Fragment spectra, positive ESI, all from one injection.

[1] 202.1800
- 202.180, 15 C11H24NO2+ precursor
- 167.107, 17
- 149.096, 6
- 144.110, 10
- 143.107, 100 C8H15O2+ (piece *CCOC(=O)CCCCC)
- 137.060, 10
- 109.065, 7 C7H9O+
- 107.085, 5 C8H11+
- 71.086, 3
Likely Hexanoylcholine, CCCCCC(=O)OCC[N+](C)(C)C (C11H24NO2, [M]+). Class: Organonitrogen compounds. It comes off at 120 s.
Possible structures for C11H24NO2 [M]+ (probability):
  Hexanoylcholine, CCCCCC(=O)OCC[N+](C)(C)C 71%
  none of these 29%

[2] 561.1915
- 561.195, 22 C26H34NaO12+ precursor
- 307.115, 15 C14H20NaO6+
- 181.050, 12 C9H9O4+
- 165.055, 17 C9H9O3+
- 163.076, 86 C10H11O2+
- 162.068, 17 C10H10O2+•
- 137.060, 14 C8H9O2+
- 132.052, 13
- 131.049, 100 C9H7O+
- 89.060, 12 C4H9O2+
Tentative composition C26H34NaO12+. This scan alone may not settle the call. It comes off at 109 s.

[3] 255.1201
- 255.120, 20 C11H20NaO5+ precursor
- 237.112, 6
- 196.103, 11
- 195.099, 100 C9H16NaO3+
- 191.107, 5
- 169.086, 7 C9H13O3+
- 111.080, 6 C7H11O+
- 109.065, 6 C7H9O+
- 99.044, 8 C5H7O2+
- 83.022, 5
Tentative composition C11H20NaO5+. It comes off at 112 s.

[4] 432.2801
- 416.257, 3
- 415.254, 10 C18H39O10+
- 177.112, 15 C8H17O4+ (piece *CCOCCOCCOCCO)
- 134.089, 4
- 133.086, 61 C6H13O3+ (piece *CCOCCOCCO)
- 90.063, 4
- 89.060, 100 C4H9O2+ (piece *CCOCCO)
- 87.044, 5 C4H7O2+
Likely Nonaethylene glycol, OCCOCCOCCOCCOCCOCCOCCOCCOCCO (C18H38O10, [M+NH4]+). Class: Organooxygen compounds. It comes off at 112 s.
Possible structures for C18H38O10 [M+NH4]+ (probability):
  Nonaethylene glycol, OCCOCCOCCOCCOCCOCCOCCOCCOCCO 88%
  none of these 12%

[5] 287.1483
- 213.112, 32 C11H17O4+
- 211.097, 7 C11H15O4+
- 195.102, 37 C11H15O3+
- 193.086, 6 C11H13O3+
- 168.074, 11
- 167.070, 100 C9H11O3+
- 164.079, 6
- 163.075, 52
- 135.080, 17
- 107.049, 33 C7H7O+
C14H23O6+; most likely C14H22O6 as [M+H]+. No structure assigned. It comes off at 106 s.
Possible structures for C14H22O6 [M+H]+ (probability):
  COc1cc(CCCO)cc(OC)c1OC(CO)CO 14%
  none of these 86%

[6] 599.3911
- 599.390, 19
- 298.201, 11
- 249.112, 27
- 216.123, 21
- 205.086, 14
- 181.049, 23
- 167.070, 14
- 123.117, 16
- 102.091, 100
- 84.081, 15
By mass alone: 123.117 C9H15+, 102.091 C5H12NO+, 84.081 C5H10N+. Ranked ion formulas (unconfirmed): C31H55N2O9+ 0.16. It comes off at 115 s.

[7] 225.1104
- 225.110, 100 C10H18NaO4+ precursor
- 207.138, 18
- 161.132, 10
- 149.096, 15 C10H13O+
- 139.075, 18 C8H11O2+
- 123.080, 19
- 121.101, 15
- 119.086, 14 C9H11+
- 107.086, 9 C8H11+
- 99.044, 19 C5H7O2+
Tentative composition C10H18NaO4+. This spectrum alone may not be enough to confirm it. It comes off at 113 s.

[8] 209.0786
- 209.079, 100 C9H14NaO4+ precursor
- 177.055, 4
- 151.112, 5
- 150.100, 10
- 149.096, 9
- 149.060, 11 C9H9O2+
- 125.060, 4 C7H9O2+
- 123.080, 7
- 121.065, 8 C8H9O+
- 106.041, 5 C7H6O+•
C9H14NaO4+; most likely C9H14O4 as [M+Na]+. No structure assigned. Another ion of the same compound would help confirm this. It comes off at 107 s.

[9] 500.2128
- 456.280, 25
- 351.144, 89 C18H23O7+
- 333.133, 62 C18H21O6+
- 316.126, 20
- 315.122, 100
- 303.123, 22 C17H19O5+
- 283.096, 91
- 239.107, 52 C16H15O2+
- 181.050, 20 C9H9O4+
- 89.060, 22 C4H9O2+
C23H34NO11+; most likely C23H30O11 as [M+NH4]+. No structure assigned. It comes off at 109 s.

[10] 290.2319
- 217.122, 84
- 209.154, 100 C13H21O2+
- 147.117, 53 C11H15+
- 123.080, 60
- 121.065, 83 C8H9O+
- 111.080, 65 C7H11O+
- 109.065, 70 C7H9O+
- 99.044, 76 C5H7O2+
- 97.065, 62 C6H9O+
- 93.070, 55 C7H9+
Tentative composition C15H32NO4+. This scan alone may not settle the call. It comes off at 119 s.

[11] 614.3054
- 417.155, 36
- 289.164, 22 C14H25O6+
- 253.143, 81 C14H21O4+
- 235.133, 77 C14H19O3+
- 233.081, 38 C13H13O4+
- 217.123, 61 C14H17O2+
- 181.050, 83 C9H9O4+
- 167.070, 100 C9H11O3+
- 121.065, 27 C8H9O+
- 85.028, 18 C4H5O2+
[M+NH4]+ of C26H44O15; a weak lead is CC(CC=CCC(C)C(CC(=O)O)OC1OC(COC2OC(C)C(O)C(O)C2O)C(O)C(O)C1O)C(O)CC(=O)O or something close to it. It comes off at 121 s.
Possible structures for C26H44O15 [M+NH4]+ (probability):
  CC(CC=CCC(C)C(CC(=O)O)OC1OC(COC2OC(C)C(O)C(O)C2O)C(O)C(O)C1O)C(O)CC(=O)O 12%
  none of these 88%

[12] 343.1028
- 325.092, 6 C15H17O8+
- 202.108, 5
- 182.053, 11
- 181.050, 100 C9H9O4+
- 163.075, 15 C10H11O2+
- 155.070, 6 C8H11O3+
- 140.047, 6
- 105.034, 9 C7H5O+
- 85.029, 5 C4H5O2+
- 81.034, 8 C5H5O+
[M+H-H2O]+ of C15H20O10; a weak lead is COc1cc(C(=O)OCC2OC(O)C(O)C(O)C2O)cc(OC)c1O or something close to it. It comes off at 110 s.
Possible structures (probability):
  COc1cc(C(=O)OCC2OC(O)C(O)C(O)C2O)cc(OC)c1O as [M+H-H2O]+ 53%
  Benzoic acid + 1O, 2MeO, O-Hex, COc1cc(C(=O)OC2OC(CO)C(O)C(O)C2O)cc(OC)c1O as [M+H-H2O]+ 9%
  COc1cc2cc(OC)c1OC1OC(COC2=O)C(O)C(O)C1O as [M+H]+ 3%
  none of these 35%

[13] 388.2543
- 372.231, 4
- 371.228, 16 C16H35O9+
- 177.112, 17 C8H17O4+ (piece *CCOCCOCCOCCO)
- 149.096, 3
- 134.089, 4
- 133.086, 61 C6H13O3+ (piece *CCOCCOCCO)
- 95.086, 4 C7H11+
- 90.063, 4
- 89.060, 100 C4H9O2+ (piece *CCOCCO)
- 87.044, 4
Likely Octaethylene glycol, OCCOCCOCCOCCOCCOCCOCCOCCO (C16H34O9, [M+NH4]+). Class: Organooxygen compounds. It comes off at 107 s.
Possible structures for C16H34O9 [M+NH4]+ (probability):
  Octaethylene glycol, OCCOCCOCCOCCOCCOCCOCCOCCO 89%
  none of these 11%

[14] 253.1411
- 253.141, 100 C12H22NaO4+ precursor
- 231.054, 39
- 217.143, 59 C11H21O4+
- 213.043, 18
- 143.107, 33 C8H15O2+
- 125.096, 71
- 107.085, 20 C8H11+
- 97.101, 50 C7H13+
- 83.086, 15 C6H11+
- 55.055, 15 C4H7+
Tentative composition C12H22NaO4+. This spectrum alone may not be enough to confirm it. It comes off at 116 s.

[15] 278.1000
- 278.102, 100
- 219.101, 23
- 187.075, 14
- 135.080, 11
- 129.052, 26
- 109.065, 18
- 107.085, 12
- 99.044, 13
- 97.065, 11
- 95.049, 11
By mass alone: 109.065 C7H9O+, 107.085 C8H11+, 99.044 C5H7O2+, 97.065 C6H9O+. It comes off at 117 s.

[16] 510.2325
- 313.143, 34 C19H21O4+
- 296.136, 21
- 295.132, 100
- 278.125, 18
- 277.122, 87 C19H17O2+
- 253.086, 48 C16H13O3+
- 237.091, 35 C16H13O2+
- 211.076, 37 C14H11O2+
- 181.049, 38 C9H9O4+
- 151.039, 42 C8H7O3+
C25H36NO10+; most likely C25H32O10 as [M+NH4]+. No structure assigned. It comes off at 121 s.

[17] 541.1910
- 541.189, 42 C23H34NaO13+ precursor
- 329.083, 7 C12H18NaO9+
- 325.091, 6 C15H17O8+
- 267.156, 9 C13H24NaO4+
- 182.053, 9
- 181.049, 100 C9H9O4+
- 179.070, 8 C10H11O3+
- 163.075, 7 C10H11O2+
- 151.039, 7 C8H7O3+
- 137.060, 9 C8H9O2+
C23H34NaO13+; most likely C23H34O13 as [M+Na]+. No structure assigned. This scan alone may not settle the call. It comes off at 117 s.
Possible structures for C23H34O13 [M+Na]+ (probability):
  COc1cc(CCCO)cc(OC)c1OC1OC(COC(=O)CC(C)(O)CC(=O)O)C(O)C(O)C1O (in silico) 10%
  none of these 90%

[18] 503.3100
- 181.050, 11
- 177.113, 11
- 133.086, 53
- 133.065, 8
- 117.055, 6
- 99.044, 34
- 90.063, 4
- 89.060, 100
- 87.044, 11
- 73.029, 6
By mass alone: 133.086 C6H13O3+, 117.055 C5H9O3+, 99.044 C5H7O2+, 89.060 C4H9O2+, 87.044 C4H7O2+, 73.029 C3H5O2+. Ranked ion formulas (unconfirmed): C28H43N2O6+ 0.16. It comes off at 120 s.

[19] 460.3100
- 181.049, 24 C9H9O4+
- 167.070, 19 C9H11O3+
- 151.039, 22 C8H7O3+
- 133.086, 39 C6H13O3+
- 127.039, 30 C6H7O3+
- 123.044, 29 C7H7O2+
- 103.039, 100 C4H7O3+
- 99.044, 26 C5H7O2+
- 89.060, 48 C4H9O2+
- 85.029, 30 C4H5O2+
C20H46NO10+; most likely C20H42O10 as [M+NH4]+. No structure assigned. It comes off at 113 s.

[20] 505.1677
- 505.167, 100 C23H30NaO11+ precursor
- 181.050, 19 C9H9O4+
- 177.018, 9 C9H5O4+
- 151.039, 44 C8H7O3+
- 137.060, 18 C8H9O2+
- 127.039, 13 C6H7O3+
- 123.044, 18 C7H7O2+
- 103.039, 11 C4H7O3+
- 89.060, 9 C4H9O2+
- 85.028, 12 C4H5O2+
[M+Na]+ of C23H30O11; probably Hovetrichoside A, COc1cc(C(CO)C(OC2OC(CO)C(O)C(O)C2O)c2ccc(O)c(OC)c2)ccc1O or a near isomer. This scan alone may not settle the call. It comes off at 110 s.

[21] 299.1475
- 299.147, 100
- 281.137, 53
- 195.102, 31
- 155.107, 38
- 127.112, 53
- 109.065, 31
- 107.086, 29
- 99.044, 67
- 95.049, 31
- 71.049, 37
Losses from the precursor: H2O to 281.137. Ranked ion formulas (unconfirmed): C15H23O6+ 0.88. Top candidate: [M+H]+ of C15H22O6. Assuming C15H23O6+: assigned ions: 281.137 C15H21O5+, 195.102 C11H15O3+, 155.107 C9H15O2+, 127.112 C8H15O+, 109.065 C7H9O+, 107.086 C8H11+, 99.044 C5H7O2+, 95.049 C6H7O+, 71.049 C4H7O+. It comes off at 119 s.

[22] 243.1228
- 207.138, 46
- 167.107, 16 C10H15O2+
- 153.091, 51 C9H13O2+
- 149.096, 48 C10H13O+
- 125.096, 21
- 123.080, 38
- 109.065, 29 C7H9O+
- 107.086, 20 C8H11+
- 99.044, 32 C5H7O2+
- 95.049, 100 C6H7O+
C12H19O5+; most likely C12H18O5 as [M+H]+. No structure assigned. It comes off at 108 s.

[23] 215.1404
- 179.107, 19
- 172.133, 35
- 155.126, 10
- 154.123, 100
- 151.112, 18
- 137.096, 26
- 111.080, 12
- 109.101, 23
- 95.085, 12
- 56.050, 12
By mass alone: 154.123 C9H16NO+, 151.112 C10H15O+, 137.096 C9H13O+, 109.101 C8H13+, 95.085 C7H11+, 56.050 C3H6N+. It comes off at 114 s.

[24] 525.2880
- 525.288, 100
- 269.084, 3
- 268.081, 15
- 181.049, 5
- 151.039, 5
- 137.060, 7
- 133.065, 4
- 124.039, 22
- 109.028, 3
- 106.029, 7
Tentative composition C24H45O12+. This scan alone may not settle the call. It comes off at 120 s.

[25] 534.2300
- 315.122, 8 C18H19O5+
- 297.111, 8 C18H17O4+
- 287.080, 11 C15H13NO5+•
- 271.096, 29 C16H15O4+
- 181.049, 66 C9H9O4+
- 167.070, 8 C9H11O3+
- 161.060, 11 C10H9O2+
- 149.060, 7 C9H9O2+
- 138.063, 8
- 137.060, 100 C8H9O2+
C27H36NO10+; most likely C27H32O10 as [M+NH4]+. No structure assigned. It comes off at 115 s.
Possible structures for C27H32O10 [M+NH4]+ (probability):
  COc1cc(C(O)C(CO)Oc2ccc(C(O)C(CO)c3ccc(O)c(OC)c3)cc2OC)ccc1O 18%
  none of these 82%

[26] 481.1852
- 315.122, 12 C18H19O5+
- 298.115, 3
- 297.111, 17 C18H17O4+
- 285.112, 9 C17H17O4+
- 265.086, 14 C17H13O3+
- 161.060, 4
- 138.063, 8
- 137.060, 100 C8H9O2+
Tentative composition C27H29O8+. It comes off at 114 s.

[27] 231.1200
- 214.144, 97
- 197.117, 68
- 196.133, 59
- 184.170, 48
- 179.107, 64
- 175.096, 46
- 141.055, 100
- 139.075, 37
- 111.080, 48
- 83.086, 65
No annotation. It comes off at 111 s.

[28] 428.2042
- 428.202, 17 C17H35NO9P+ precursor
- 410.194, 5 C17H33NO8P+
- 225.110, 4
- 185.077, 5
- 184.073, 100 C5H15NO4P+
- 125.000, 5 C2H6O4P+
- 105.110, 5
- 104.107, 95 C5H14NO+
- 86.096, 16 C5H12N+
- 60.081, 5 C3H10N+
Probably LPC 9:1;O2, C17H34NO9P, as [M+H]+. It comes off at 114 s.

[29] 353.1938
- 353.194, 100 C17H30NaO6+ precursor
- 317.139, 3
- 220.109, 2
- 188.083, 1 C12H12O2+•
- 169.050, 2 C8H9O4+
- 167.070, 3 C9H11O3+
- 141.055, 2 C7H9O3+
- 109.065, 1 C7H9O+
- 99.044, 2 C5H7O2+
- 95.049, 1 C6H7O+
Tentative composition C17H30NaO6+. This scan alone may not settle the call. It comes off at 118 s.

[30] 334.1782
- 334.177, 11 C16H29ClNO4+ precursor
- 123.117, 16 C9H15+
- 121.061, 5
- 120.057, 100 C5H11ClN+
- 115.039, 4
- 81.070, 6 C6H9+
C16H29ClNO4+; most likely C16H28ClNO4 as [M+H]+. No structure assigned. This scan alone may not settle the call. It comes off at 118 s.
Possible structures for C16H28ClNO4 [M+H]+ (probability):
  CC1(C)CC(OC(=O)CCCC(=O)O)CC(C)(C)N1CCCl (in silico) 10%
  none of these 90%

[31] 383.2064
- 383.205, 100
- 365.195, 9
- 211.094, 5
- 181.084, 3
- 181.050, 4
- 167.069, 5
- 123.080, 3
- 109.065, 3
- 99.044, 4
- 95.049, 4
By mass alone: 99.044 C5H7O2+, 95.049 C6H7O+. It comes off at 115 s.

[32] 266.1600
- 249.148, 36
- 249.112, 74
- 231.122, 70 C11H19O5+
- 221.153, 34
- 213.112, 100 C11H17O4+
- 175.097, 71 C8H15O4+
- 125.060, 55 C7H9O2+
- 111.080, 40 C7H11O+
- 99.044, 44 C5H7O2+
- 83.086, 52 C6H11+
A weak lead: MG 8:1;O2, C11H20O6, [M+NH4]+. It comes off at 115 s.

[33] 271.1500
- 253.143, 42
- 235.133, 58
- 217.123, 43
- 193.122, 81 C12H17O2+
- 175.112, 42 C12H15O+
- 149.096, 43 C10H13O+
- 141.055, 46 C7H9O3+
- 135.080, 61
- 99.044, 62 C5H7O2+
- 97.065, 100 C6H9O+
Tentative composition C12H24NaO5+. Possibly formed in the source. It comes off at 121 s.

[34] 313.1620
- 313.161, 100 C14H26NaO6+ precursor
- 249.112, 16
- 209.117, 30 C12H17O3+
- 151.039, 52 C8H7O3+
- 125.060, 20 C7H9O2+
- 123.080, 12
- 123.042, 29 C5H8NaO2+
- 109.065, 14 C7H9O+
- 99.044, 17 C5H7O2+
- 95.049, 12 C6H7O+
C14H26NaO6+; most likely C14H26O6 as [M+Na]+. No structure assigned. It comes off at 109 s.

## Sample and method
Source: Homo sapiens
Mass spectrometer: Q Exactive
Sample metadata: material: oral cavity swab; extract: ethanol-water (9:1); time: day 3; method: C18 reverse phase, positive ESI, Q Exactive
Keywords: SEED, untargeted metabolomics, fecal
